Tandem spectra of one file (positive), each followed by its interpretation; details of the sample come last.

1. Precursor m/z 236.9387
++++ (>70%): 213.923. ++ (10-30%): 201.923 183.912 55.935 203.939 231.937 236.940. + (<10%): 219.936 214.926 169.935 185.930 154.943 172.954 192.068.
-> Reads as inorganic or metal-containing ion. Confidence 0.80. Observed at 2.0 min.

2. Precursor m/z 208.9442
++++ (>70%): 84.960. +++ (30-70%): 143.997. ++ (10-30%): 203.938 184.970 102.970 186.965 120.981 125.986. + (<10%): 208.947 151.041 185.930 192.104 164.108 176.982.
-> Reads as inorganic or metal-containing ion. Confidence 0.80. Observed at 2.0 min.

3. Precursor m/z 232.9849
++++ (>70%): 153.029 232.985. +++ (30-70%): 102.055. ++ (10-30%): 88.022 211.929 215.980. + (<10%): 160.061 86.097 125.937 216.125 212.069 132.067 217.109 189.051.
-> Mass differences fit SO3 to 153.029. By mass alone: 153.029 C6H5N2O3+. No confident formula. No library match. Observed at 1.9 min.

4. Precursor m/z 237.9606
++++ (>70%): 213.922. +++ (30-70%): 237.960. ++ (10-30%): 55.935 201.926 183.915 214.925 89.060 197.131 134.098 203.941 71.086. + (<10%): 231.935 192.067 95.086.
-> Composition C7H5NNaO3S2+; not identified further. Another ion of the same compound would help confirm this. Some main peaks are unassigned, so the spectrum may be mixed. Observed at 1.7 min.

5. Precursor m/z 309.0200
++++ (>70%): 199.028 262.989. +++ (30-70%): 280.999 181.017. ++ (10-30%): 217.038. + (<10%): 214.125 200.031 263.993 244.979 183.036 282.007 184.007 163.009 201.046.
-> Reads as metal adduct ion. Confidence 0.51. Observed at 1.9 min.

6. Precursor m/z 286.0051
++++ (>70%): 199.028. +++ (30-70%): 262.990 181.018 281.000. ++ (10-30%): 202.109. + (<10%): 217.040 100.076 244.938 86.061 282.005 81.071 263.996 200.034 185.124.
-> By mass alone: 81.071 C6H9+. No confident formula. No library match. Observed at 1.9 min.

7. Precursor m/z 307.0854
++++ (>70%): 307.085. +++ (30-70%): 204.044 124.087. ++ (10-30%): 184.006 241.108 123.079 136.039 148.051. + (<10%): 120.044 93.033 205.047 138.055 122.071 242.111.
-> Likely Cc1cc(C)nc(NS(=O)(=O)c2ccc(NC=O)cc2)n1 (C13H14N4O3S, [M+H]+). Confidence 0.73. Observed at 1.8 min.
Structure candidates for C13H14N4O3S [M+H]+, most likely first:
  Cc1cc(C)nc(NS(=O)(=O)c2ccc(NC=O)cc2)n1 (0.73)
  other (0.27)
Fragment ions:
  93.033: C6H5O+
  120.044: C7H6NO+ (*c1ccc(NC=O)cc1)
  122.071: C6H8N3+ (*Nc1nc(C)cc(C)n1)
  123.079: C6H9N3+•
  124.087: C6H10N3+ (*Nc1nc(C)cc(C)n1)
  136.039: C7H6NO2+
  138.055: C7H8NO2+
  148.051: C7H6N3O+
  184.006: C7H6NO3S+ (*S(=O)(=O)c1ccc(NC=O)cc1)
  204.044: C6H10N3O3S+
  241.108: C13H13N4O+
  307.085: C13H15N4O3S+ precursor

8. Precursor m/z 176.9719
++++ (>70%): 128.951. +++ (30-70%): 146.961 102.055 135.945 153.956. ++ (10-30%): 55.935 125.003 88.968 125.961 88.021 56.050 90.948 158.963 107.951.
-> Reads as inorganic or metal-containing ion. Confidence 0.80. Observed at 1.8 min.

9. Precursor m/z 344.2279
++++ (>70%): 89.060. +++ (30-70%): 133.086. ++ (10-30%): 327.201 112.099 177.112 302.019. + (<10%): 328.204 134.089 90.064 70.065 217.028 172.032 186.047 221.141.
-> Likely heptaethylene glycol, OCCOCCOCCOCCOCCOCCOCCO (C14H30O8, [M+NH4]+). Confidence 0.90. Observed at 1.8 min.
Structure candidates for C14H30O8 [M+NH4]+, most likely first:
  heptaethylene glycol, OCCOCCOCCOCCOCCOCCOCCO (0.90)
  other (0.10)
Fragment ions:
  89.060: C4H9O2+ (*CCOCCO)
  133.086: C6H13O3+ (*CCOCCOCCO)
  177.112: C8H17O4+ (*CCOCCOCCOCCO)
  327.201: C14H31O8+

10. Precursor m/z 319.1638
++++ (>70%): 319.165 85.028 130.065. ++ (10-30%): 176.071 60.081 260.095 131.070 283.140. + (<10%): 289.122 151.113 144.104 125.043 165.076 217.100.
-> Tentatively C[N+](C)(C)CC(CC(=O)[O-])OC(=O)Cc1c[nH]c2ccccc12 (C17H22N2O4, [M+H]+). A better scan would help confirm this. Confidence 0.66. Observed at 2.0 min.
Structure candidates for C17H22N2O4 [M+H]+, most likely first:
  C[N+](C)(C)CC(CC(=O)[O-])OC(=O)Cc1c[nH]c2ccccc12 (0.66)
  other (0.34)
Fragment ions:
  60.081: C3H10N+
  85.028: C4H5O2+
  130.065: C9H8N+
  176.071: C10H10NO2+
  319.165: C17H23N2O4+ precursor

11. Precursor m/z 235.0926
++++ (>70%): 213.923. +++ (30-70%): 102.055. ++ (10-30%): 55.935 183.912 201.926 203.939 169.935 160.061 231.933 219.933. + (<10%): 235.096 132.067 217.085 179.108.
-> Ion formula probably C8H15N2O6+. This spectrum alone may not be enough to confirm it. Some main peaks are unassigned, so the spectrum may be mixed. Observed at 1.9 min.

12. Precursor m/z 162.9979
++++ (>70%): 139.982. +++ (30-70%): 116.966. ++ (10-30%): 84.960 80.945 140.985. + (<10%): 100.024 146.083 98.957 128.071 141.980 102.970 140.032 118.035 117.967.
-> Reads as inorganic or metal-containing ion. Confidence 0.80. Observed at 1.9 min.

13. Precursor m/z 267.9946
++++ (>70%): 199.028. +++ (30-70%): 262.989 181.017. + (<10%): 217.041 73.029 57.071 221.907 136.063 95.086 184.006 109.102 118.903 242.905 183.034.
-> Reads as metal adduct ion. Confidence 0.72. Observed at 1.9 min.

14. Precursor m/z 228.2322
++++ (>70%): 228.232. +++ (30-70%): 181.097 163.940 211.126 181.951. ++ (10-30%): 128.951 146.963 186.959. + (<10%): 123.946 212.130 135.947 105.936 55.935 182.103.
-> Reads as inorganic or metal-containing ion. A better scan would help confirm this. Confidence 0.78. Observed at 1.7 min.

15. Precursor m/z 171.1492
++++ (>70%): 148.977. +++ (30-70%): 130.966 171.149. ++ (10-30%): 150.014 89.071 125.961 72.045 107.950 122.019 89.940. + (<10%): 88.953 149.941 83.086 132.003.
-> Ion formula probably C9H19N2O+. A better scan would help confirm this. Some main peaks are unassigned, so the spectrum may be mixed. Observed at 1.9 min.

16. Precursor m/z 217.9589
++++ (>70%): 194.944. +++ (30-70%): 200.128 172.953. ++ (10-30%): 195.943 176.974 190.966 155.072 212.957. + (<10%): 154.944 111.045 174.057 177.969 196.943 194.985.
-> Reads as inorganic or metal-containing ion. Confidence 0.80. Observed at 1.9 min.

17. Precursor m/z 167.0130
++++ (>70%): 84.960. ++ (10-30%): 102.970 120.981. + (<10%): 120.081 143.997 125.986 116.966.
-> Reads as inorganic or metal-containing ion. Confidence 0.80. Observed at 2.0 min.

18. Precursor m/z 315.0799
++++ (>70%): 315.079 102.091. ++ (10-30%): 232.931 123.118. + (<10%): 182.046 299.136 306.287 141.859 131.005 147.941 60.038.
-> Likely EDTA, O=C(O)CN(CCN(CC(=O)O)CC(=O)O)CC(=O)O (C10H16N2O8, [M+Na]+). A better scan would help confirm this. Confidence 0.80. Observed at 2.0 min.
Structure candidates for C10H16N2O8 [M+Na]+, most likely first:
  EDTA, O=C(O)CN(CCN(CC(=O)O)CC(=O)O)CC(=O)O (0.80)
  O=CC(O)N(CCN(CC(=O)O)CC(=O)O)CC(=O)O (0.04)
  other (0.16)
Fragment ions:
  102.091: C5H12NO+
  315.079: C10H16N2NaO8+ precursor

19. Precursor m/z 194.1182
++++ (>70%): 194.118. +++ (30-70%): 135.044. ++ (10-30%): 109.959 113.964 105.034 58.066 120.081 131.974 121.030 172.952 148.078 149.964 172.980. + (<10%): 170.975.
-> Ion formula probably C11H16NO2+. Observed at 2.0 min.

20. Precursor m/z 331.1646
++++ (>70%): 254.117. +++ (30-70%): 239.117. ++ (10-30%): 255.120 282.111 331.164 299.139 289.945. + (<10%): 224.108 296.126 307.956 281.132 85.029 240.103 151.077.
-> Likely formula C18H22N2O4 ([M+H]+, ion C18H23N2O4+). Confidence 0.81. Observed at 1.8 min.
Fragment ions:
  85.029: C4H5O2+
  224.108: C15H14NO+
  239.117: C15H15N2O+
  254.117: C16H16NO2+
  282.111: C17H16NO3+
  299.139: C17H19N2O3+
  331.164: C18H23N2O4+ precursor

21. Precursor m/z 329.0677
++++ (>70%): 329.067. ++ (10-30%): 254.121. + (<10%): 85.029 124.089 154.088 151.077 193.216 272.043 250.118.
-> Composition C13H14N4NaO3S+; not identified further. Another ion of the same compound would help confirm this. Observed at 1.8 min.

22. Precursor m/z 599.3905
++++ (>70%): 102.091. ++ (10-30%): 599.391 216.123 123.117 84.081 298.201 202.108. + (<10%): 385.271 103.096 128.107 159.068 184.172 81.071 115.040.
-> By mass alone: 128.107 C7H14NO+, 123.117 C9H15+, 84.081 C5H10N+. Tentative formulas, best first: C31H55N2O9+ (81% of fragment height). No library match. Observed at 2.0 min.

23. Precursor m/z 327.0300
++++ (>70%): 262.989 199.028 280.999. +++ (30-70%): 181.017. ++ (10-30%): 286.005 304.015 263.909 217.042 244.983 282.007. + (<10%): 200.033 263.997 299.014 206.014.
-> Mass differences fit CH3NO to 282.007. Tentative formulas, best first: C14H13Cl2N2O3+ (73% of fragment height). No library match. Observed at 1.9 min.

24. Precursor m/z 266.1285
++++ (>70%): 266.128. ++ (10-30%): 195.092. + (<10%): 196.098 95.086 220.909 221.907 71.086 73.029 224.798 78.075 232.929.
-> Likely formula C16H15N3O ([M+H]+, ion C16H16N3O+). Confidence 0.84. Observed at 1.8 min.
Fragment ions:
  95.086: C7H11+
  195.092: C13H11N2+
  266.128: C16H16N3O+ precursor

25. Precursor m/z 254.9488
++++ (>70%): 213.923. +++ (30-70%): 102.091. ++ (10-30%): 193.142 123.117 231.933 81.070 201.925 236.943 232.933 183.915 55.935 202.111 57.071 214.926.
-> Reads as inorganic or metal-containing ion. A better scan would help confirm this. Confidence 0.78. Observed at 1.9 min.

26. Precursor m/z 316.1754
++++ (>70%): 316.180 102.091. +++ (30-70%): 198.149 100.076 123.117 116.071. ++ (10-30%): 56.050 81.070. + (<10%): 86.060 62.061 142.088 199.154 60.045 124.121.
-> Tentative formulas, best first: C15H26NO6+ (87% of fragment height). Under C15H26NO6+: main product ions: 198.149 C11H20NO2+, 123.117 C9H15+, 116.071 C5H10NO2+, 102.091 C5H12NO+, 100.076 C5H10NO+, 86.060 C4H8NO+, 81.070 C6H9+, 62.061 C2H8NO+, 60.045 C2H6NO+, 56.050 C3H6N+. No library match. Observed at 1.7 min.

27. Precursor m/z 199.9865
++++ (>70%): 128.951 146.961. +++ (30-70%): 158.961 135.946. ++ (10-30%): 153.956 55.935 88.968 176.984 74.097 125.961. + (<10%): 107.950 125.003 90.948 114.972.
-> Reads as inorganic or metal-containing ion. Confidence 0.80. Observed at 1.8 min.

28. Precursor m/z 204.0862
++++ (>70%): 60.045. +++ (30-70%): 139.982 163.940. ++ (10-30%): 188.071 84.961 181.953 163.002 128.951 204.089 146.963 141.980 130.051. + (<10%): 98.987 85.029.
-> Ion formula probably C8H14NO5+. A better scan would help confirm this. Some main peaks are unassigned, so the spectrum may be mixed. Observed at 2.0 min.

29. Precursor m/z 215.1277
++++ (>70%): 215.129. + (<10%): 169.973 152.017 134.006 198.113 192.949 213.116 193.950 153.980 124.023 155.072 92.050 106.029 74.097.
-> Ion formula probably C11H19O4+. Another ion of the same compound would help confirm this. Observed at 1.9 min.

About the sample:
Species: Homo sapiens
Instrument: Q Exactive
Preparation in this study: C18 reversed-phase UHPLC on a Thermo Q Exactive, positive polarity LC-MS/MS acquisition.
Method: C18 RP-UHPLC, positive mode, Q Exactive
Material: blood plasma
Study: ONR HumanStudy
Tags: Sleep
